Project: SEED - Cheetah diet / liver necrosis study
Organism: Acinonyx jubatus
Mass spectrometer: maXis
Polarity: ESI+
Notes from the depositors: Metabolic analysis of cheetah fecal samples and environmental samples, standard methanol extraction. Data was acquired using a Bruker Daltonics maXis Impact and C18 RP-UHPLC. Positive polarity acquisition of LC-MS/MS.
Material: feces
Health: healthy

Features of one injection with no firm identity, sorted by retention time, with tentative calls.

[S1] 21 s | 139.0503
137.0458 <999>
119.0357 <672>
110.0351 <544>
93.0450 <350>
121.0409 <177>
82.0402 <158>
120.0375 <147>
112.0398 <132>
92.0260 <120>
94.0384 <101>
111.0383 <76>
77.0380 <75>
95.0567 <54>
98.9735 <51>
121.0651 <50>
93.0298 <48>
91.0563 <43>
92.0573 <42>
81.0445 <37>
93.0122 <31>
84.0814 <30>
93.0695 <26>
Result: Ion C6H7N2O2+, likely [M+H]+ of C6H6N2O2; structure open. Much of the strong signal is not assigned to this ion.

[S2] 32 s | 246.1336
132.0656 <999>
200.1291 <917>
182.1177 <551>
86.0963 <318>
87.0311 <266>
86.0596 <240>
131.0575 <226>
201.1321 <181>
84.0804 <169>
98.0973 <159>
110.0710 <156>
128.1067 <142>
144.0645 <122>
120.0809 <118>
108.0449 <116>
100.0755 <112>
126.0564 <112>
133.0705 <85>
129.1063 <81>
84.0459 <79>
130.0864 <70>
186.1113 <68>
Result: Ion C11H20NO5+, likely [M+H]+ of C11H19NO5; structure open. Class: Carboxylic acids and derivatives. Confidence 0.88.
Assigned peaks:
84.0804 C5H10N+ loss of C6H10O5
86.0596 C4H8NO+ loss of C7H12O4
86.0963 C5H12N+ loss of C6H8O5
98.0973 C6H12N+ loss of C5H8O5
100.0755 C5H10NO+ loss of C6H10O4
108.0449 C6H6NO+ loss of C5H14O4
120.0809 C8H10N+ loss of C3H10O5
128.1067 C7H14NO+ loss of C4H6O4
130.0864 C6H12NO2+ loss of C5H8O3
132.0656 C5H10NO3+ loss of C6H10O2
182.1177 C10H16NO2+ loss of CH2O2 + H2O
200.1291 C10H18NO3+ loss of CH2O2
Chance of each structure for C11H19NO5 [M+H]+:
CC(C)CC(C(=O)O)N1CC(O)CC1C(=O)O, p=30%
CCC(C)C(C(=O)O)N1CC(O)CC1C(=O)O (in silico), p=6%
something else, p=64%

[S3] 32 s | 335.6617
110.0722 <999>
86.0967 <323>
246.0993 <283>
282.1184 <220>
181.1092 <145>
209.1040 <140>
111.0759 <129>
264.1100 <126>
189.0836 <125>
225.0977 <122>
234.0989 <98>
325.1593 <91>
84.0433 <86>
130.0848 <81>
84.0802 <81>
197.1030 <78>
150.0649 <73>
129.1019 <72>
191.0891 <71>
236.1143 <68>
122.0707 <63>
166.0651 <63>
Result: Fragments with one fitting formula: 129.1019 C6H13N2O+, 86.0967 C5H12N+, 84.0802 C5H10N+. Formula: undetermined. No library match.

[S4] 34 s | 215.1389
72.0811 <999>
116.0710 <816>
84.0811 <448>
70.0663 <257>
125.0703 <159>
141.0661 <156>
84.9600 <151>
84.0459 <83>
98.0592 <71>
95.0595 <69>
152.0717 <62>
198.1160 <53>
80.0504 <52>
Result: Likely Valylproline, CC(C)C(N)C(=O)N1CCCC1C(=O)O or a close isomer (C10H18N2O3, [M+H]+). Confidence 0.71.
Assigned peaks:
72.0811 C4H10N+ loss of C6H9NO3
80.0504 C5H6N+ loss of C5H13NO3
84.0811 C5H10N+ loss of C5H9NO3
95.0595 C5H7N2+ loss of C5H12O3
98.0592 C5H8NO+ loss of C5H11NO2
116.0710 C5H10NO2+ loss of C5H9NO
125.0703 C6H9N2O+ loss of C4H10O2
141.0661 C6H9N2O2+ loss of C4H10O
152.0717 C8H10NO2+ loss of C2H9NO
Chance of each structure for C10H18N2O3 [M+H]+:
Valylproline, CC(C)C(N)C(=O)N1CCCC1C(=O)O, p=71%
something else, p=29%

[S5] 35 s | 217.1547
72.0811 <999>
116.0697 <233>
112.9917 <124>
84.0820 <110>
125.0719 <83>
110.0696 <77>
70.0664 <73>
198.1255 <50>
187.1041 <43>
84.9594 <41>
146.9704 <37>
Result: Ion C10H21N2O3+, likely [M+H]+ of C10H20N2O3; structure open. Class: Carboxylic acids and derivatives. This scan alone may not settle the call. Confidence 0.91.
Assigned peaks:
72.0811 C4H10N+ loss of C6H11NO3
116.0697 C5H10NO2+ loss of C5H11NO

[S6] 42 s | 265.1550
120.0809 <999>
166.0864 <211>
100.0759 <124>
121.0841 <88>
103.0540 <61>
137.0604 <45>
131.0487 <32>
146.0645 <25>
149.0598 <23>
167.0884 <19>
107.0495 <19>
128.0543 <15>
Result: [M+H]+ of C14H20N2O3; a weak lead is 2-(5-aminopentanoylamino)-3-phenylpropanoic acid, NCCCCC(=O)NC(Cc1ccccc1)C(=O)O or something close to it. Class: Carboxylic acids and derivatives. Confidence 0.51.
Assigned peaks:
100.0759 C5H10NO+ loss of C9H11NO2
103.0540 C8H7+ loss of C6H14N2O3
120.0809 C8H10N+ loss of C6H11NO3
137.0604 C8H9O2+ loss of C6H12N2O
166.0864 C9H12NO2+ loss of C5H9NO
Chance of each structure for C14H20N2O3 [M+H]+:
2-(5-aminopentanoylamino)-3-phenylpropanoic acid, NCCCCC(=O)NC(Cc1ccccc1)C(=O)O, p=24%
2-(4-aminopentanoylamino)-3-phenylpropanoic acid, CC(N)CCC(=O)NC(Cc1ccccc1)C(=O)O, p=11%
2-[(4-amino-2-methylbutanoyl)amino]-3-phenylpropanoic acid, CC(CCN)C(=O)NC(Cc1ccccc1)C(=O)O, p=4%
something else, p=61%

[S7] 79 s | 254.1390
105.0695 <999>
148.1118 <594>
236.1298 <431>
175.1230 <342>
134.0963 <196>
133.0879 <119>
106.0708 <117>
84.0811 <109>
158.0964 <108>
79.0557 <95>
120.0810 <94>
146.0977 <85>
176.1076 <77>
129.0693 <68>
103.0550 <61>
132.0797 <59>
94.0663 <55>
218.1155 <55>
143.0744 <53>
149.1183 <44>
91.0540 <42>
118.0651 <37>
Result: Ion C13H20NO4+, likely [M+H]+ of C13H19NO4; structure open. Confidence 0.85.
Assigned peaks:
84.0811 C5H10N+ loss of C8H10O4
91.0540 C7H7+ loss of C6H13NO4
103.0550 C8H7+ loss of C5H13NO4
105.0695 C8H9+ loss of C5H11NO4
120.0810 C8H10N+ loss of C5H10O4
129.0693 C10H9+ loss of C3H11NO4
133.0879 C9H11N+•
134.0963 C9H12N+ loss of C4H8O4
148.1118 C10H14N+ loss of C3H6O4
149.1183 C7H17O3+ loss of C6H3NO
158.0964 C11H12N+ loss of C2H8O4
176.1076 C11H14NO+ loss of C2H6O3

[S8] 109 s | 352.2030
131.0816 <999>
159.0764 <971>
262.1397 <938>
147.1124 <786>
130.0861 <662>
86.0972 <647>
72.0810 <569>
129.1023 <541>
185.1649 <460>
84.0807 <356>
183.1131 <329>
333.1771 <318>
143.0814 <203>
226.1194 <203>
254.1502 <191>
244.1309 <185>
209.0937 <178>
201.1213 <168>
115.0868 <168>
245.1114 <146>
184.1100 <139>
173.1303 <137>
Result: Fragments with one fitting formula: 159.0764 C6H11N2O3+, 147.1124 C6H15N2O2+, 143.0814 C6H11N2O2+, 131.0816 C5H11N2O2+, 130.0861 C6H12NO2+, 129.1023 C6H13N2O+, 115.0868 C5H11N2O+, 84.0807 C5H10N+, 72.0810 C4H10N+. Formula: undetermined. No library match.

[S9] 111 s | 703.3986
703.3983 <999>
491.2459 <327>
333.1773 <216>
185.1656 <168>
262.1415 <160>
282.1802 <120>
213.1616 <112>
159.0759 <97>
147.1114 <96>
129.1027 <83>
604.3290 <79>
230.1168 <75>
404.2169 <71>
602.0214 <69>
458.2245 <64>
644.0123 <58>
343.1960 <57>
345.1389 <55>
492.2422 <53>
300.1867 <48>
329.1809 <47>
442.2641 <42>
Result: Ion C30H55N8O11+, likely [M+H]+ of C30H54N8O11; structure open. Class: Carboxylic acids and derivatives. Confidence 0.87.
Assigned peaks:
129.1027 C6H13N2O+
159.0759 C6H11N2O3+
185.1656 C10H21N2O+
230.1168 C14H16NO2+
262.1415 C11H16N7O+
282.1802 C12H22N6O2+•
343.1960 C14H31O9+
442.2641 C19H40NO10+
458.2245 C19H32N5O8+
491.2459 C19H35N6O9+
492.2422 C18H34N7O9+
604.3290 C25H46N7O10+ loss of C5H9NO
703.3983 precursor
Chance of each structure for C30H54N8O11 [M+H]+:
CC(C)CC(NC(=O)C(N)C(C)C)C(=O)NC(CO)C(=O)NC(C)C(=O)NC(C)C(=O)NC(CC(=O)O)C(=O)NC(CCCCN)C(=O)O (in silico), p=8%
CCC(C)C(NC(=O)C(N)C(C)C)C(=O)NC(CO)C(=O)NC(C)C(=O)NC(C)C(=O)NC(CC(=O)O)C(=O)NC(CCCCN)C(=O)O (in silico), p=6%
something else, p=86%

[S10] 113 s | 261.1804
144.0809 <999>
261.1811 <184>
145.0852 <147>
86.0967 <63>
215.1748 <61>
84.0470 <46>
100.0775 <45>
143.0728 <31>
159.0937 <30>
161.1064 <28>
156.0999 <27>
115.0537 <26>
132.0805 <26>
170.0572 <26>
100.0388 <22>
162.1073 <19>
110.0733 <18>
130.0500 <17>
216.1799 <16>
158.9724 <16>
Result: Tentative formulas, best first: C12H25N2O4+ (score 0.68, explains 56%). The first would be C12H24N2O4 as [M+H]+. If C12H25N2O4+: peaks explained: 215.1748 C11H23N2O2+, 144.0809 C10H10N+, 86.0967 C5H12N+. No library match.

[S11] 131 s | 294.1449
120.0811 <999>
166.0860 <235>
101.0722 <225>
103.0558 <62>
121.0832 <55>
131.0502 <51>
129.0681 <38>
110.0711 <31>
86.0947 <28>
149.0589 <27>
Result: Likely Ala-Gly-Phe, CC(N)C(=O)NCC(=O)NC(Cc1ccccc1)C(=O)O or a close isomer (C14H19N3O4, [M+H]+). Class: Polypeptides. Confidence 0.74.
Assigned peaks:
120.0811 C8H10N+ loss of C6H10N2O4
131.0502 C9H7O+ loss of C5H13N3O3
166.0860 C9H12NO2+ loss of C5H8N2O2
Chance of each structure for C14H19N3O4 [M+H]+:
Ala-Gly-Phe, CC(N)C(=O)NCC(=O)NC(Cc1ccccc1)C(=O)O, p=74%
something else, p=26%

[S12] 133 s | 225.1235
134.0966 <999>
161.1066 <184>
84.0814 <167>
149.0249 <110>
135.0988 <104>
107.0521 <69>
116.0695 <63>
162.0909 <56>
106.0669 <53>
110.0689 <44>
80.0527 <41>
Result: Tentative composition C11H17N2O3+. The call may need more than this one scan. Confidence 0.75.
Assigned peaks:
84.0814 C5H10N+ loss of C6H7NO3
134.0966 C9H12N+ loss of C2H5NO3
161.1066 C10H13N2+ loss of CH2O2 + H2O
162.0909 C10H12NO+ loss of CH5NO2
Chance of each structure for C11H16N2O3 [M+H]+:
2-amino-6-(2-formylpyrrol-1-yl)hexanoic acid, NC(CCCCn1cccc1C=O)C(=O)O, p=38%
something else, p=62%

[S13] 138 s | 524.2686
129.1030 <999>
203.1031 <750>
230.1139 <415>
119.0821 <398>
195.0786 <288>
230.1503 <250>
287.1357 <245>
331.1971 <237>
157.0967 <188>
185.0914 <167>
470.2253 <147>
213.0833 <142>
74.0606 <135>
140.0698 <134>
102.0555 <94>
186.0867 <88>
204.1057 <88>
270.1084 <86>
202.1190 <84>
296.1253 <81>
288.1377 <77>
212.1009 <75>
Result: Fragments with one fitting formula: 119.0821 C4H11N2O2+, 102.0555 C4H8NO2+, 74.0606 C3H8NO+. Formula: undetermined. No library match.

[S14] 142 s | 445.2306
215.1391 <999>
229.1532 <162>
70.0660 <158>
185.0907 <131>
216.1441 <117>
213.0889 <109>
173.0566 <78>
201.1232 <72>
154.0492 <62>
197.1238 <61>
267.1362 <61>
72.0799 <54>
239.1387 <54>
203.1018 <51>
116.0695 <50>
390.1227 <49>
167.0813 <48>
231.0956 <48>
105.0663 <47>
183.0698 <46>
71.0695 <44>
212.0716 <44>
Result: Ion C19H33N4O8+, likely [M+H]+ of C19H32N4O8; structure open. Confidence 0.72.
Assigned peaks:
70.0660 C4H8N+
72.0799 C4H10N+
105.0663 C3H9N2O2+
154.0492 C7H8NO3+
167.0813 C8H11N2O2+
173.0566 C6H9N2O4+
197.1238 C5H17N4O4+
201.1232 C9H17N2O3+
203.1018 C8H15N2O4+
212.0716 C13H10NO2+
213.0889 C12H11N3O+•
215.1391 C10H19N2O3+
239.1387 C12H19N2O3+

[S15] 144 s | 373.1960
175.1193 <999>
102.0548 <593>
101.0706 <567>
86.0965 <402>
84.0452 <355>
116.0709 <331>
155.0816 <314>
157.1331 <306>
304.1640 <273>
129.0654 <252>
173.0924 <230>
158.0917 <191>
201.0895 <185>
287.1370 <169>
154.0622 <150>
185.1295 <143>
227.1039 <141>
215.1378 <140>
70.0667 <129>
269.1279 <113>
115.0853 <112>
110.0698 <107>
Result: Fragments with one fitting formula: 173.0924 C7H13N2O3+, 155.0816 C7H11N2O2+, 129.0654 C5H9N2O2+, 116.0709 C5H10NO2+, 102.0548 C4H8NO2+, 101.0706 C4H9N2O+, 86.0965 C5H12N+. Formula: undetermined. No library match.

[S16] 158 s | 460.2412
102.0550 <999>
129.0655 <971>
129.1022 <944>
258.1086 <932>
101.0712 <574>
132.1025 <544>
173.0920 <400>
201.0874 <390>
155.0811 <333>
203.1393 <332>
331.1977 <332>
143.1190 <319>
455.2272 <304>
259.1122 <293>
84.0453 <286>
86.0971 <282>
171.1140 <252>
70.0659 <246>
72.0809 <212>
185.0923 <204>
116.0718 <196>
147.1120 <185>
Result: Tentative composition C19H34N5O8+. The call may need more than this one scan. Confidence 0.57.
Assigned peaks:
70.0659 C4H8N+
72.0809 C4H10N+
84.0453 C4H6NO+
86.0971 C5H12N+
101.0712 C4H9N2O+
102.0550 C4H8NO2+
129.0655 C5H9N2O2+
129.1022 C6H13N2O+
132.1025 C6H14NO2+
143.1190 C7H15N2O+
147.1120 C6H15N2O2+
155.0811 C7H11N2O2+
173.0920 C7H13N2O3+
185.0923 C8H13N2O3+
201.0874 C8H13N2O4+
203.1393 C9H19N2O3+
258.1086 C10H16N3O5+
331.1977 C14H27N4O5+ loss of C5H7NO3

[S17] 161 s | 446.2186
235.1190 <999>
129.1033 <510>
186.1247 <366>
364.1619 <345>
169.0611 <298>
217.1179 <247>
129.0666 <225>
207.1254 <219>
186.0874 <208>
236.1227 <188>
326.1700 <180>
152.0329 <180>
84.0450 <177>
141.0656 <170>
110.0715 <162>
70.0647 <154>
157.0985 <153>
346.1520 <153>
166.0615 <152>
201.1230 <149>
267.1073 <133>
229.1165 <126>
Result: Fragments with one fitting formula: 169.0611 C7H9N2O3+, 141.0656 C6H9N2O2+, 129.0666 C5H9N2O2+, 110.0715 C5H8N3+, 84.0450 C4H6NO+, 70.0647 C4H8N+. Formula: undetermined. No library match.

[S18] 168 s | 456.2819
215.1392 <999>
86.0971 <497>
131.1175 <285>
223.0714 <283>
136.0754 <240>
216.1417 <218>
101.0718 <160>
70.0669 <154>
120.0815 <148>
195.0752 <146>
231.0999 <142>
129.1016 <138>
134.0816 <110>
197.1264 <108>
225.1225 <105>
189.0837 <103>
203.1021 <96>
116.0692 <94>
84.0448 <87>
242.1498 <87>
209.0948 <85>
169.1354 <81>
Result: Tentative composition C21H38N5O6+. Confidence 0.57.
Assigned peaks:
84.0448 C4H6NO+
86.0971 C5H12N+
101.0718 C4H9N2O+
120.0815 C8H10N+
129.1016 C6H13N2O+
131.1175 C6H15N2O+
134.0816 C5H12NO3+
136.0754 C8H10NO+
195.0752 C7H9N5O2+•
197.1264 C8H15N5O+•
203.1021 C8H15N2O4+
215.1392 C10H19N2O3+
223.0714 C10H11N2O4+
225.1225 C9H15N5O2+•
231.0999 C12H13N3O2+•
242.1498 C11H20N3O3+
Chance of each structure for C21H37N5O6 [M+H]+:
Gln-Leu-Val-Pro, CC(C)CC(NC(=O)C(N)CCC(N)=O)C(=O)NC(C(=O)N1CCCC1C(=O)O)C(C)C, p=15%
something else, p=85%

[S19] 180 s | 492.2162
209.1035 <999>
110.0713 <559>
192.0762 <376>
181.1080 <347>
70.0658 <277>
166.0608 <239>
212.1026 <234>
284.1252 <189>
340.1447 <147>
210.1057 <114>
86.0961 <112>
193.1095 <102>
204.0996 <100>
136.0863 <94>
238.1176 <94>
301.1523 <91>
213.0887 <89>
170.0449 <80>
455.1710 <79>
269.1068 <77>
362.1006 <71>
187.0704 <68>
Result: Fragments with one fitting formula: 170.0449 C7H8NO4+, 110.0713 C5H8N3+, 86.0961 C5H12N+, 70.0658 C4H8N+. Formula: undetermined. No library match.

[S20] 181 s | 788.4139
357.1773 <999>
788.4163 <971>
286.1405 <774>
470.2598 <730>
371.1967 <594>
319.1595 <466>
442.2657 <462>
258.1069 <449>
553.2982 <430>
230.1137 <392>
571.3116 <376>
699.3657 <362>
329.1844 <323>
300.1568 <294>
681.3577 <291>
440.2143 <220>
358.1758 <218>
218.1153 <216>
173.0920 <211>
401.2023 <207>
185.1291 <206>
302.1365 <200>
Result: Fragments with one fitting formula: 173.0920 C7H13N2O3+. Formula: undetermined. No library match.

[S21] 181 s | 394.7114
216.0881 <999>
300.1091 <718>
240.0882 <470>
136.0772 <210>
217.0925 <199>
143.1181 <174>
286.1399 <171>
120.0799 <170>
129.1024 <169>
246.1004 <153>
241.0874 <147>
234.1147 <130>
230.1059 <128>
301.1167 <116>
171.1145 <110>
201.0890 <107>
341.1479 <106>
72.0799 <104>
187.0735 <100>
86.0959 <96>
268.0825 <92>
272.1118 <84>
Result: Fragments with one fitting formula: 143.1181 C7H15N2O+, 129.1024 C6H13N2O+, 86.0959 C5H12N+. Formula: undetermined. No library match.

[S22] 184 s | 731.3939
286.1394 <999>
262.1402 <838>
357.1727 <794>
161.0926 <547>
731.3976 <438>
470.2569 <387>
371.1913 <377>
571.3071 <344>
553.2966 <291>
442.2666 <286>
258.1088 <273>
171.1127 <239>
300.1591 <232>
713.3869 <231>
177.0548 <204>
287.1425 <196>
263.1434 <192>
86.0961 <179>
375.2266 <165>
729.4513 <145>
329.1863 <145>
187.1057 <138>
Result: Fragments with one fitting formula: 171.1127 C8H15N2O2+, 161.0926 C6H13N2O3+, 86.0961 C5H12N+. Formula: undetermined. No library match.
